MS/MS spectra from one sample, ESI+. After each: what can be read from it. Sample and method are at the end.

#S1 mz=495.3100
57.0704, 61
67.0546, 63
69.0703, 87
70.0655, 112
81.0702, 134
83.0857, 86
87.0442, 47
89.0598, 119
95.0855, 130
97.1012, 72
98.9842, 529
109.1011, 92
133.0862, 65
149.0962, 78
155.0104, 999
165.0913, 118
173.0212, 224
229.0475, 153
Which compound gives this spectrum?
Fragments with one fitting formula: 95.0855 C7H11+, 89.0598 C4H9O2+, 81.0702 C6H9+. Formula: undetermined. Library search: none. It comes off at 344 s.

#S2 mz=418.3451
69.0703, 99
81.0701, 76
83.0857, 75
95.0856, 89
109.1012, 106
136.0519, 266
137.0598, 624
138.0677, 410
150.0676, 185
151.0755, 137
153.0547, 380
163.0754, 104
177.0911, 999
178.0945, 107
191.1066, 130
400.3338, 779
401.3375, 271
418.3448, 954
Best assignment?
Mass differences fit H2O to 400.3338. Fragments with one fitting formula: 109.1012 C8H13+, 95.0856 C7H11+, 69.0703 C5H9+. Formula: undetermined. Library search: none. It comes off at 344 s.

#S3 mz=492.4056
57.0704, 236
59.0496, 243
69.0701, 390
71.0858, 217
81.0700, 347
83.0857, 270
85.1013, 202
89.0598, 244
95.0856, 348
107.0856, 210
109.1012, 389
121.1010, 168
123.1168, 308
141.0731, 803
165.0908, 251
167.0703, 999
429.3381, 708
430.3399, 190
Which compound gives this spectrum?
Likely formula C30H50O4 ([M+NH4]+, ion C30H54NO4+). Likely class: Prenol lipids. This scan alone may not settle the call. Estimated probability 0.75. It comes off at 345 s.

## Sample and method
Source: Rattus norvegicus
Acquired on: Q Exactive
Study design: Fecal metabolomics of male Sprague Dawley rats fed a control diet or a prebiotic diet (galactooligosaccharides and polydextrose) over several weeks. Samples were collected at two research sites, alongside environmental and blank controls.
Sample: material: feces
Dataset: ONR RatStudy
Accession: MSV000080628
